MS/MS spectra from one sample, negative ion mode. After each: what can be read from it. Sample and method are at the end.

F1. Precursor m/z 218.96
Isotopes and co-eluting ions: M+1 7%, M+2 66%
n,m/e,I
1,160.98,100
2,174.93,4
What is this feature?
Tentative composition C8H5Cl2O3-. A better scan would help confirm this. Eluted at 13.1 min. Energy setting: 35.

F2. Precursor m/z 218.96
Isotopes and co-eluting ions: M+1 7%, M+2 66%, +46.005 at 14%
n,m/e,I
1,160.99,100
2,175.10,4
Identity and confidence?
Tentative composition C8H5Cl2O3-. Eluted at 13.1 min. Energy setting: 35.

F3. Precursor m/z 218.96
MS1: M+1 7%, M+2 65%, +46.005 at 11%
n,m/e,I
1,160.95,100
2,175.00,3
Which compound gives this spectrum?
Tentative composition C8H5Cl2O3-. A better scan would help confirm this. Eluted at 13.6 min. Energy setting: 35.

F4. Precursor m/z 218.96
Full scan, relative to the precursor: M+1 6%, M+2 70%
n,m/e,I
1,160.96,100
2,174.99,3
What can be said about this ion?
Composition C8H5Cl2O3-; not identified further. A better scan would help confirm this. Eluted at 13.6 min. Energy setting: 35.

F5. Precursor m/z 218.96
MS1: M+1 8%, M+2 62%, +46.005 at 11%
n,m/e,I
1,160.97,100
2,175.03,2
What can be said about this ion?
Tentative composition C8H5Cl2O3-. A better scan would help confirm this. Eluted at 13.6 min. Energy setting: 35.

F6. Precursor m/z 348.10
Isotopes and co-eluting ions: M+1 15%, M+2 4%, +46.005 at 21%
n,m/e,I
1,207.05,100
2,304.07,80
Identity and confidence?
[M-H]- of C16H19N3O4S; a weak lead is Ampicillin, CC1(C)SC2C(NC(=O)C(N)c3ccccc3)C(=O)N2C1C(=O)O or something close to it. A better scan would help confirm this. (p = 0.56). Eluted at 13.9 min. Energy setting: 35.
Possible structures for C16H19N3O4S [M-H]- (probability): Ampicillin, CC1(C)SC2C(NC(=O)C(N)c3ccccc3)C(=O)N2C1C(=O)O 56%; CC1(C)SC2CN(NC(=O)Cc3ccccc3)C(=O)N2C1C(=O)O 6%; Penicillin T, CC1(C)SC2C(NC(=O)Cc3ccc(N)cc3)C(=O)N2C1C(=O)O 6%; cephradine, CC1=C(C(=O)O)N2C(=O)C(NC(=O)C(N)C3=CCC=CC3)C2SC1 4%; other 28%

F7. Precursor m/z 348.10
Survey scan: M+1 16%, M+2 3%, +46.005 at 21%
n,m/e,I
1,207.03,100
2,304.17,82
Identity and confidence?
[M-H]- of C16H19N3O4S; a weak lead is Ampicillin, CC1(C)SC2C(NC(=O)C(N)c3ccccc3)C(=O)N2C1C(=O)O or something close to it. A better scan would help confirm this. (p = 0.56). Eluted at 13.9 min. Energy setting: 35.
Possible structures for C16H19N3O4S [M-H]- (probability): Ampicillin, CC1(C)SC2C(NC(=O)C(N)c3ccccc3)C(=O)N2C1C(=O)O 56%; CC1(C)SC2CN(NC(=O)Cc3ccccc3)C(=O)N2C1C(=O)O 6%; Penicillin T, CC1(C)SC2C(NC(=O)Cc3ccc(N)cc3)C(=O)N2C1C(=O)O 6%; cephradine, CC1=C(C(=O)O)N2C(=O)C(NC(=O)C(N)C3=CCC=CC3)C2SC1 4%; other 28%

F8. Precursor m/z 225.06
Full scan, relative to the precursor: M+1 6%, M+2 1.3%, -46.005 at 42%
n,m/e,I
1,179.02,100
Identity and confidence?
Tentative composition C7H13O8-. Eluted at 14.0 min. Energy setting: 35.

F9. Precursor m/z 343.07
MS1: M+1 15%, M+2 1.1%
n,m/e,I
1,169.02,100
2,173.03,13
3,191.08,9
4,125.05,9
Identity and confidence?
Tentative composition C14H15O10-. A better scan would help confirm this. Eluted at 14.1 min. Energy setting: 35.

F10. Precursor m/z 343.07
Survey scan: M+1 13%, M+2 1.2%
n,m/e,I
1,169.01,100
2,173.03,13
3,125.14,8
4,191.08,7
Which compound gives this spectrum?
Tentative composition C14H15O10-. A better scan would help confirm this. Eluted at 14.1 min. Energy setting: 35.

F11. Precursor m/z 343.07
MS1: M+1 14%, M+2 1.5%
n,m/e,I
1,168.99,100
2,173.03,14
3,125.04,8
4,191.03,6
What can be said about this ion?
Tentative composition C14H15O10-. A better scan would help confirm this. Eluted at 14.1 min. Energy setting: 35.

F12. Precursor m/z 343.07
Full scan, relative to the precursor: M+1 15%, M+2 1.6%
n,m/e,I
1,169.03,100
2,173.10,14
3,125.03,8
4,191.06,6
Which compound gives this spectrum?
Tentative composition C14H15O10-. A better scan would help confirm this. Eluted at 14.1 min. Energy setting: 35.

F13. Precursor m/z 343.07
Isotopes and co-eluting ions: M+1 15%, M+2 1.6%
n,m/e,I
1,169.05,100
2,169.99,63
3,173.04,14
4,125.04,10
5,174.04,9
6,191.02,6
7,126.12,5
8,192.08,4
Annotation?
Tentative composition C14H15O10-. A better scan would help confirm this. Eluted at 14.2 min. Energy setting: 35.

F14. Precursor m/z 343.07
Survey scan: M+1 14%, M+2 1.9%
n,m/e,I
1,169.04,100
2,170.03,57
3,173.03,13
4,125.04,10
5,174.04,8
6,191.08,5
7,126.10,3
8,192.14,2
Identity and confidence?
Tentative composition C14H15O10-. A better scan would help confirm this. Eluted at 14.2 min. Energy setting: 35.

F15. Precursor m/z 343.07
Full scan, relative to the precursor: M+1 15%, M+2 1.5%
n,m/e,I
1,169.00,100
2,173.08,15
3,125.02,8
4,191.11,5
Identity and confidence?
Tentative composition C14H15O10-. A better scan would help confirm this. Eluted at 14.2 min. Energy setting: 35.

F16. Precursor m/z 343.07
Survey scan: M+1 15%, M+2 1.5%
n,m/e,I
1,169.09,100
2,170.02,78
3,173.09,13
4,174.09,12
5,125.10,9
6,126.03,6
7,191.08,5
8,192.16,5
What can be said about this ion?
Tentative composition C14H15O10-. A better scan would help confirm this. Eluted at 14.2 min. Energy setting: 35.

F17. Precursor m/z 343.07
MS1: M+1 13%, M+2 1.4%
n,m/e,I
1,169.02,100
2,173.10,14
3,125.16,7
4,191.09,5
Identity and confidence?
Tentative composition C14H15O10-. A better scan would help confirm this. Eluted at 14.2 min. Energy setting: 35.

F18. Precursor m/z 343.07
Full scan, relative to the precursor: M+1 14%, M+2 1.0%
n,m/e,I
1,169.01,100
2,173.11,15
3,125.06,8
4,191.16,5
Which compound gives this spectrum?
Tentative composition C14H15O10-. A better scan would help confirm this. Eluted at 14.3 min. Energy setting: 35.

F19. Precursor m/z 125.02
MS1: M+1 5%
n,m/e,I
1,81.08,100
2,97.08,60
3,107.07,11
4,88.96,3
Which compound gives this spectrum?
Tentative composition C6H5O3-. A better scan would help confirm this. Eluted at 14.3 min. Energy setting: 35.

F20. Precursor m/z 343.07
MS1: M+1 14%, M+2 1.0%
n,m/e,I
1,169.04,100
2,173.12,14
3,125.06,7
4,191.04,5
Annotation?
Tentative composition C14H15O10-. A better scan would help confirm this. Eluted at 14.3 min. Energy setting: 35.

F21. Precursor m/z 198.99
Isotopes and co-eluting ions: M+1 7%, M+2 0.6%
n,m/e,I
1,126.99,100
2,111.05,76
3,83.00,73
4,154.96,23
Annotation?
Tentative composition C7H3O7-. A better scan would help confirm this. Eluted at 14.3 min. Energy setting: 35.

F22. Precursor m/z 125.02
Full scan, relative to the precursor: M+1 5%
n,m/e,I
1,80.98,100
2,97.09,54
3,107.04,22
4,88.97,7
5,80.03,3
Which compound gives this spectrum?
Tentative composition C6H5O3-. A better scan would help confirm this. Eluted at 14.3 min. Energy setting: 35.

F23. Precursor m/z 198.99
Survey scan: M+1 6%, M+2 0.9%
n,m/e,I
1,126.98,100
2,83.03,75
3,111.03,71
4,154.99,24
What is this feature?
Tentative composition C7H3O7-. A better scan would help confirm this. Eluted at 14.3 min. Energy setting: 35.

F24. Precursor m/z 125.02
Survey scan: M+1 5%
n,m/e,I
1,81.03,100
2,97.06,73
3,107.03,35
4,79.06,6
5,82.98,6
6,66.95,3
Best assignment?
Tentative composition C6H5O3-. Eluted at 14.4 min. Energy setting: 35.

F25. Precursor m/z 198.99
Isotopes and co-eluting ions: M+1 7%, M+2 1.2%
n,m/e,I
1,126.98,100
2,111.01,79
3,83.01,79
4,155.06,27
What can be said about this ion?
Tentative composition C7H3O7-. A better scan would help confirm this. Eluted at 14.4 min. Energy setting: 35.

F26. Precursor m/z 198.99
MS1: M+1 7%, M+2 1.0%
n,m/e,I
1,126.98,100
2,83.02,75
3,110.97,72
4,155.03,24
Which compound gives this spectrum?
Tentative composition C7H3O7-. A better scan would help confirm this. Eluted at 14.4 min. Energy setting: 35.

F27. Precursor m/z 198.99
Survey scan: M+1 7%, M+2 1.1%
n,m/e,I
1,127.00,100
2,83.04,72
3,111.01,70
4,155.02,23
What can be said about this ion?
Likely formula C7H4O7 ([M-H]-, ion C7H3O7-). (p = 0.89). Eluted at 14.4 min. Energy setting: 35.
Possible structures for C7H4O7 [M-H]- (probability): Meconic acid, O=C(O)c1cc(=O)c(O)c(C(=O)O)o1 30%; 4-hydroxy-5-oxalofuran-2-carboxylic acid, O=C(O)C(=O)c1oc(C(=O)O)cc1O 7%; 2-oxalo-3,4-dioxocyclobutane-1-carboxylic acid, O=C(O)C(=O)C1C(=O)C(=O)C1C(=O)O 7%; O=C(O)C=C1OC(=O)C(O)=C1C(=O)O (in silico) 6%; O=C(O)C=C1OC(=O)C(C(=O)O)=C1O (in silico) 3%; other 47%

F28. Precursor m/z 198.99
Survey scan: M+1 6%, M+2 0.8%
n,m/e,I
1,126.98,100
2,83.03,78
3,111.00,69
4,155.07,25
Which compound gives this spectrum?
Tentative composition C7H3O7-. A better scan would help confirm this. Eluted at 14.5 min. Energy setting: 35.

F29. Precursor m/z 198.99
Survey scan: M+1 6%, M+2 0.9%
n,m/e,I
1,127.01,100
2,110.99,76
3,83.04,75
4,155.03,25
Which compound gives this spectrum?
Tentative composition C7H3O7-. A better scan would help confirm this. Eluted at 14.5 min. Energy setting: 35.

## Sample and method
Listed for the study as a whole: Jatropha curcas, blank sample
Instrument: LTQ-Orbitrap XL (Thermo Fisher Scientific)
Sample metadata: tissue: fruit; isolate: KDRI2022_SE15_JC0001; dev stage: stage 1 (female flower-buds); organism: Jatropha curcas
Title: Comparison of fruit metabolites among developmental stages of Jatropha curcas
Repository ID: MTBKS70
